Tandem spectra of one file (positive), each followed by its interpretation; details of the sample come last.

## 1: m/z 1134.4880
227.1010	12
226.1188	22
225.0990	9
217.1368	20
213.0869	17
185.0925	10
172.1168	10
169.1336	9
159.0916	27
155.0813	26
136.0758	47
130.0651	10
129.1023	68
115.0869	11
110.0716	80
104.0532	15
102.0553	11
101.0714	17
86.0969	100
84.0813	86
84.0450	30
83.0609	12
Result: Fragments with one fitting formula: 169.1336 C9H17N2O+, 115.0869 C5H11N2O+, 110.0716 C5H8N3+, 102.0553 C4H8NO2+, 101.0714 C4H9N2O+, 86.0969 C5H12N+, 84.0813 C5H10N+, 84.0450 C4H6NO+, 83.0609 C4H7N2+. Possible markers: 110.0716 (histidine immonium), 86.0969 (leucine or isoleucine immonium), 84.0813 (lysine or pipecolate immonium). RT = 905 s

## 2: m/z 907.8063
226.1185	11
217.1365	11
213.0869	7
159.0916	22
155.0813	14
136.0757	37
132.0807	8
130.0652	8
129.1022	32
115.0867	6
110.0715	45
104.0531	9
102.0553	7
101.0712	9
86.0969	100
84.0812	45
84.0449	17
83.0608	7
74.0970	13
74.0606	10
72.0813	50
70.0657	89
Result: Fragments with one fitting formula: 115.0867 C5H11N2O+, 110.0715 C5H8N3+, 102.0553 C4H8NO2+, 101.0712 C4H9N2O+, 86.0969 C5H12N+, 84.0812 C5H10N+, 84.0449 C4H6NO+, 83.0608 C4H7N2+, 74.0970 C4H12N+, 74.0606 C3H8NO+, 72.0813 C4H10N+, 70.0657 C4H8N+. Possible markers: 110.0715 (histidine immonium), 86.0969 (leucine or isoleucine immonium), 84.0812 (lysine or pipecolate immonium). RT = 932 s

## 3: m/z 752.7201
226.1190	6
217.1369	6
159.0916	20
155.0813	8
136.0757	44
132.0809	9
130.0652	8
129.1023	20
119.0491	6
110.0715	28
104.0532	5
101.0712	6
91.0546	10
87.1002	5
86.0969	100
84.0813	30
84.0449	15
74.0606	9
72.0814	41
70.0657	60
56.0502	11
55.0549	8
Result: Fragments with one fitting formula: 110.0715 C5H8N3+, 101.0712 C4H9N2O+, 91.0546 C7H7+, 86.0969 C5H12N+, 84.0813 C5H10N+, 84.0449 C4H6NO+, 74.0606 C3H8NO+. Possible markers: 110.0715 (histidine immonium), 86.0969 (leucine or isoleucine immonium), 84.0813 (lysine or pipecolate immonium). RT = 903 s

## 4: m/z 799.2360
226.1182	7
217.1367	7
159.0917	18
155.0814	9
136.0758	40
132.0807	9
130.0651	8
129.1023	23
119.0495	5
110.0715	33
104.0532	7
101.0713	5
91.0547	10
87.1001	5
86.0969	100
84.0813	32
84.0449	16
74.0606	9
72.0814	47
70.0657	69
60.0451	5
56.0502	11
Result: Fragments with one fitting formula: 110.0715 C5H8N3+, 101.0713 C4H9N2O+, 91.0547 C7H7+, 86.0969 C5H12N+, 84.0813 C5H10N+, 84.0449 C4H6NO+, 74.0606 C3H8NO+. Possible markers: 110.0715 (histidine immonium), 86.0969 (leucine or isoleucine immonium), 84.0813 (lysine or pipecolate immonium). RT = 913 s

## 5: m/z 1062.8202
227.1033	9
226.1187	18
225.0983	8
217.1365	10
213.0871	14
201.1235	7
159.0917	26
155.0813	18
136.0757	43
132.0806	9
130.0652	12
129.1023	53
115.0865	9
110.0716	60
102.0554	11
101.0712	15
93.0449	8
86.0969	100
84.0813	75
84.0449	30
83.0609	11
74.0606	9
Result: Fragments with one fitting formula: 115.0865 C5H11N2O+, 110.0716 C5H8N3+, 102.0554 C4H8NO2+, 101.0712 C4H9N2O+, 93.0449 C5H5N2+, 86.0969 C5H12N+, 84.0813 C5H10N+, 84.0449 C4H6NO+, 83.0609 C4H7N2+, 74.0606 C3H8NO+. Possible markers: 110.0716 (histidine immonium), 86.0969 (leucine or isoleucine immonium), 84.0813 (lysine or pipecolate immonium). RT = 916 s

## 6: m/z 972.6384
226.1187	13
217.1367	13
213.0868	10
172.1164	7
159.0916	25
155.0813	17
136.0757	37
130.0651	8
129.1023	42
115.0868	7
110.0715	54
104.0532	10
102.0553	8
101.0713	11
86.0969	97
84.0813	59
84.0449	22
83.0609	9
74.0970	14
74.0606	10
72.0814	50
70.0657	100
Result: Fragments with one fitting formula: 115.0868 C5H11N2O+, 110.0715 C5H8N3+, 102.0553 C4H8NO2+, 101.0713 C4H9N2O+, 86.0969 C5H12N+, 84.0813 C5H10N+, 84.0449 C4H6NO+, 83.0609 C4H7N2+, 74.0970 C4H12N+. Possible markers: 110.0715 (histidine immonium), 86.0969 (leucine or isoleucine immonium), 84.0813 (lysine or pipecolate immonium). RT = 904 s

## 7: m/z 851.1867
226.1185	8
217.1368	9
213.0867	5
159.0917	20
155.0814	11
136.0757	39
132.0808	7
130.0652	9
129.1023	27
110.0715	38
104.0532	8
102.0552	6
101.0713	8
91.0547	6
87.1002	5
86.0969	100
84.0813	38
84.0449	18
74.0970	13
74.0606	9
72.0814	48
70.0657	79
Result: Fragments with one fitting formula: 110.0715 C5H8N3+, 102.0552 C4H8NO2+, 101.0713 C4H9N2O+, 91.0547 C7H7+, 86.0969 C5H12N+, 84.0813 C5H10N+, 84.0449 C4H6NO+, 74.0970 C4H12N+, 74.0606 C3H8NO+. Possible markers: 110.0715 (histidine immonium), 86.0969 (leucine or isoleucine immonium), 84.0813 (lysine or pipecolate immonium). RT = 925 s

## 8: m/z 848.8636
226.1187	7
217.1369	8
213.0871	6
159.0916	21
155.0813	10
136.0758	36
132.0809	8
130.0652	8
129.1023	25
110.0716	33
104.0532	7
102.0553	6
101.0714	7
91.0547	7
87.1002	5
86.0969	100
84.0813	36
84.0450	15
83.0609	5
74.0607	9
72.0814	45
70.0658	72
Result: Fragments with one fitting formula: 110.0716 C5H8N3+, 102.0553 C4H8NO2+, 101.0714 C4H9N2O+, 91.0547 C7H7+, 86.0969 C5H12N+, 84.0813 C5H10N+, 84.0450 C4H6NO+. Possible markers: 110.0716 (histidine immonium), 86.0969 (leucine or isoleucine immonium), 84.0813 (lysine or pipecolate immonium). RT = 921 s

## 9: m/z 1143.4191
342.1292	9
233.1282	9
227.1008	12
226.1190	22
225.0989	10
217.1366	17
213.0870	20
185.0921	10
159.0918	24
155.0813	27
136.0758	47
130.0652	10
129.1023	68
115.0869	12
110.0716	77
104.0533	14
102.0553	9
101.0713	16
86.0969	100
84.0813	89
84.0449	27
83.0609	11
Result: Fragments with one fitting formula: 115.0869 C5H11N2O+, 110.0716 C5H8N3+, 102.0553 C4H8NO2+, 101.0713 C4H9N2O+, 86.0969 C5H12N+, 84.0813 C5H10N+, 84.0449 C4H6NO+, 83.0609 C4H7N2+. Possible markers: 110.0716 (histidine immonium), 86.0969 (leucine or isoleucine immonium), 84.0813 (lysine or pipecolate immonium). RT = 899 s

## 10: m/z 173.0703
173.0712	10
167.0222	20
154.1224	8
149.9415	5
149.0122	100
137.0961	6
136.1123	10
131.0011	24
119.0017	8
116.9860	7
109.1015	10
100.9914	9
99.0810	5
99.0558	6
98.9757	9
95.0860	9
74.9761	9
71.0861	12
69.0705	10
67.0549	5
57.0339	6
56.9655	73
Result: Fragments with one fitting formula: 99.0558 C4H7N2O+, 95.0860 C7H11+, 57.0339 C3H5O+. RT = 902 s

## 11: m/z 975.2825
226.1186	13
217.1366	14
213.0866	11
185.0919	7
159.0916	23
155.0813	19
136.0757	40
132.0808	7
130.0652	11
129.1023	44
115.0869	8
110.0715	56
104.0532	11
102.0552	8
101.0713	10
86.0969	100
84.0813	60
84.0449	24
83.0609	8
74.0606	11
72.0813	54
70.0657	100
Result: Fragments with one fitting formula: 115.0869 C5H11N2O+, 110.0715 C5H8N3+, 102.0552 C4H8NO2+, 101.0713 C4H9N2O+, 86.0969 C5H12N+, 84.0813 C5H10N+, 84.0449 C4H6NO+, 83.0609 C4H7N2+, 72.0813 C4H10N+. Possible markers: 110.0715 (histidine immonium), 86.0969 (leucine or isoleucine immonium), 84.0813 (lysine or pipecolate immonium). RT = 924 s

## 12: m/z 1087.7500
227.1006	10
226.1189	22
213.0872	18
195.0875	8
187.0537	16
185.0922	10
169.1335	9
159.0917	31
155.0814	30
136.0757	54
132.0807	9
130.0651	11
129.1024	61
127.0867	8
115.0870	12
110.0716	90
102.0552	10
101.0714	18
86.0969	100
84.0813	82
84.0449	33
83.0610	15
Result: Fragments with one fitting formula: 169.1335 C9H17N2O+, 127.0867 C6H11N2O+, 115.0870 C5H11N2O+, 110.0716 C5H8N3+, 102.0552 C4H8NO2+, 101.0714 C4H9N2O+, 86.0969 C5H12N+, 84.0813 C5H10N+, 84.0449 C4H6NO+. Possible markers: 110.0716 (histidine immonium), 86.0969 (leucine or isoleucine immonium), 84.0813 (lysine or pipecolate immonium). RT = 911 s

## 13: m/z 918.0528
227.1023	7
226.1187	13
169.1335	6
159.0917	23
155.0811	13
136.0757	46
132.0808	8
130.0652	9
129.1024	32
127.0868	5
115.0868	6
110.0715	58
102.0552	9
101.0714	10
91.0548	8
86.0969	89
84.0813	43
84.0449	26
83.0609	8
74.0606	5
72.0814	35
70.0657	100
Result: Fragments with one fitting formula: 169.1335 C9H17N2O+, 127.0868 C6H11N2O+, 115.0868 C5H11N2O+, 110.0715 C5H8N3+, 102.0552 C4H8NO2+, 101.0714 C4H9N2O+, 91.0548 C7H7+, 86.0969 C5H12N+, 84.0813 C5H10N+, 84.0449 C4H6NO+, 83.0609 C4H7N2+, 74.0606 C3H8NO+. Possible markers: 110.0715 (histidine immonium), 86.0969 (leucine or isoleucine immonium), 84.0813 (lysine or pipecolate immonium). RT = 930 s

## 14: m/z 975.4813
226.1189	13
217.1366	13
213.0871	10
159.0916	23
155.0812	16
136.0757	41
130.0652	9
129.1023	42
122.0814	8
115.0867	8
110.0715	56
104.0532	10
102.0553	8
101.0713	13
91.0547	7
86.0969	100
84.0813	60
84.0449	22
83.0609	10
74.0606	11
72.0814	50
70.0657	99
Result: Fragments with one fitting formula: 122.0814 C4H12NO3+, 115.0867 C5H11N2O+, 110.0715 C5H8N3+, 102.0553 C4H8NO2+, 101.0713 C4H9N2O+, 91.0547 C7H7+, 86.0969 C5H12N+, 84.0813 C5H10N+, 84.0449 C4H6NO+, 83.0609 C4H7N2+, 74.0606 C3H8NO+, 72.0814 C4H10N+. Possible markers: 110.0715 (histidine immonium), 86.0969 (leucine or isoleucine immonium), 84.0813 (lysine or pipecolate immonium). RT = 909 s

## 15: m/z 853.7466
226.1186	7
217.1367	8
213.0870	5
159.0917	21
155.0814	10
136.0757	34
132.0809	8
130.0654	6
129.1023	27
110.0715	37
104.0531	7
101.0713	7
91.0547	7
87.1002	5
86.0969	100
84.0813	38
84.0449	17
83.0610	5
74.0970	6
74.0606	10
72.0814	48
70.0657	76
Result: Fragments with one fitting formula: 110.0715 C5H8N3+, 101.0713 C4H9N2O+, 91.0547 C7H7+, 86.0969 C5H12N+, 84.0813 C5H10N+, 84.0449 C4H6NO+, 83.0610 C4H7N2+, 74.0970 C4H12N+, 74.0606 C3H8NO+, 72.0814 C4H10N+. Possible markers: 110.0715 (histidine immonium), 86.0969 (leucine or isoleucine immonium), 84.0813 (lysine or pipecolate immonium). RT = 909 s

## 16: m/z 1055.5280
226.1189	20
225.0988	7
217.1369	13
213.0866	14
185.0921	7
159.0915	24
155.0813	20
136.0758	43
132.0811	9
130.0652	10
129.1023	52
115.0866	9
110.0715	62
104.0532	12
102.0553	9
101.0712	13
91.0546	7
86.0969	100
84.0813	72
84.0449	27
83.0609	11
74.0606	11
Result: Fragments with one fitting formula: 115.0866 C5H11N2O+, 110.0715 C5H8N3+, 102.0553 C4H8NO2+, 101.0712 C4H9N2O+, 91.0546 C7H7+, 86.0969 C5H12N+, 84.0813 C5H10N+, 84.0449 C4H6NO+, 83.0609 C4H7N2+, 74.0606 C3H8NO+. Possible markers: 110.0715 (histidine immonium), 86.0969 (leucine or isoleucine immonium), 84.0813 (lysine or pipecolate immonium). RT = 918 s

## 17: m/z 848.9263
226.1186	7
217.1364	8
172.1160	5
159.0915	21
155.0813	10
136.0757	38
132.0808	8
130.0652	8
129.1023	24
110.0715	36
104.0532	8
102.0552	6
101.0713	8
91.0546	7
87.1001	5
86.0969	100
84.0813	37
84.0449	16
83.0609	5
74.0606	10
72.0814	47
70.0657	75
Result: Fragments with one fitting formula: 110.0715 C5H8N3+, 102.0552 C4H8NO2+, 101.0713 C4H9N2O+, 91.0546 C7H7+, 86.0969 C5H12N+, 84.0813 C5H10N+, 84.0449 C4H6NO+, 83.0609 C4H7N2+, 74.0606 C3H8NO+, 72.0814 C4H10N+. Possible markers: 110.0715 (histidine immonium), 86.0969 (leucine or isoleucine immonium), 84.0813 (lysine or pipecolate immonium). RT = 909 s

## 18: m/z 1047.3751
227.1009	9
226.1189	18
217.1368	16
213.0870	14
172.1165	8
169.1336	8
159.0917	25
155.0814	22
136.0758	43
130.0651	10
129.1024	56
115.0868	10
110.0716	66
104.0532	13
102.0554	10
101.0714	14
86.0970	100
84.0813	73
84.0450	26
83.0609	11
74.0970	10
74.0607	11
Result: Fragments with one fitting formula: 169.1336 C9H17N2O+, 115.0868 C5H11N2O+, 110.0716 C5H8N3+, 102.0554 C4H8NO2+, 101.0714 C4H9N2O+, 86.0970 C5H12N+, 84.0813 C5H10N+, 84.0450 C4H6NO+, 83.0609 C4H7N2+. Possible markers: 110.0716 (histidine immonium), 86.0970 (leucine or isoleucine immonium), 84.0813 (lysine or pipecolate immonium). RT = 900 s

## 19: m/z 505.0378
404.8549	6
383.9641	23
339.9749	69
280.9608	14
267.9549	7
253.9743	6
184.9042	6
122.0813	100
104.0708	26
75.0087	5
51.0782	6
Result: Candidate ion formulas, none certain: C15H20N2NaO12P2+ (score 0.50, explains 79%). Top candidate: [M+Na]+ of C15H20N2O12P2. Under C15H20N2NaO12P2+: assigned ions: 383.9641 C11H9NNaO9P2+, 339.9749 C10H9NNaO7P2+, 253.9743 C7H7NNaO4P2+, 122.0813 C4H12NO3+, 104.0708 C4H10NO2+, 75.0087 C2H3O3+. RT = 935 s

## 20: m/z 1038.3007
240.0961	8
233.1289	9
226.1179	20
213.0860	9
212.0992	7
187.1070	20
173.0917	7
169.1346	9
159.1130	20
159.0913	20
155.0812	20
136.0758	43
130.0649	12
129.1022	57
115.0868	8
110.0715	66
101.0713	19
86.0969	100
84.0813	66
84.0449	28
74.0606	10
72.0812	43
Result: Fragments with one fitting formula: 159.1130 C7H15N2O2+, 115.0868 C5H11N2O+, 110.0715 C5H8N3+, 101.0713 C4H9N2O+, 86.0969 C5H12N+, 84.0813 C5H10N+, 84.0449 C4H6NO+, 74.0606 C3H8NO+, 72.0812 C4H10N+. Possible markers: 110.0715 (histidine immonium), 86.0969 (leucine or isoleucine immonium), 84.0813 (lysine or pipecolate immonium). RT = 925 s

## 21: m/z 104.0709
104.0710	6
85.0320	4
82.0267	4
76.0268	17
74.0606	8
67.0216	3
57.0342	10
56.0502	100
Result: Ion formula probably C4H10NO2+. RT = 917 s.
Assigned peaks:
  56.0502: C3H6N+ (CH4O2 lost)
  57.0342: C3H5O+ (CH5NO lost)
  74.0606: C3H8NO+ (CH2O lost)
  104.0710: C4H10NO2+ precursor

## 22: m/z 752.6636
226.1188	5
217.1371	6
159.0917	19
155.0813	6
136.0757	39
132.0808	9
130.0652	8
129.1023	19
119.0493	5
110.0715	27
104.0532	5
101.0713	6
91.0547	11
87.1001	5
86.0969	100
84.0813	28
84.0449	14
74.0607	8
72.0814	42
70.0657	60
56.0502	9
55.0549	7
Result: Fragments with one fitting formula: 110.0715 C5H8N3+, 101.0713 C4H9N2O+, 91.0547 C7H7+, 86.0969 C5H12N+, 84.0813 C5H10N+, 84.0449 C4H6NO+, 72.0814 C4H10N+. Possible markers: 110.0715 (histidine immonium), 86.0969 (leucine or isoleucine immonium), 84.0813 (lysine or pipecolate immonium). RT = 911 s

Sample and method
MS platform: Q Exactive HF
Preparation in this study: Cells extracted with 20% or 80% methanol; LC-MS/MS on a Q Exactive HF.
Run type: pooled QC
Data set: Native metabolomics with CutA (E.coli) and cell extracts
Keywords: Native metabolomics, CutA
Accession: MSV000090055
